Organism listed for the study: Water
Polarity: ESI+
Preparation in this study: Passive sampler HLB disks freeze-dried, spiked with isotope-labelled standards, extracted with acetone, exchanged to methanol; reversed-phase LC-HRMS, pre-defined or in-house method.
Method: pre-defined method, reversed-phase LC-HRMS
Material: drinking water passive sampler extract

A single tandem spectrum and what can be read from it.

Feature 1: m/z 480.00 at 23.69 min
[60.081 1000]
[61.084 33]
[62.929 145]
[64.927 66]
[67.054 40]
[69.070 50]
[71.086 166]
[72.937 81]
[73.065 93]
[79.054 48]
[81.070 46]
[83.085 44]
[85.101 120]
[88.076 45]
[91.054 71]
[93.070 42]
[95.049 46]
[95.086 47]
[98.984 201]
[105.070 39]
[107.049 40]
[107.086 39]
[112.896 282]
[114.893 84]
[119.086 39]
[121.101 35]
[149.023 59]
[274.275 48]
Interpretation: Likely inorganic or metal-containing ion. This scan alone may not settle the call. Estimated probability 0.78.
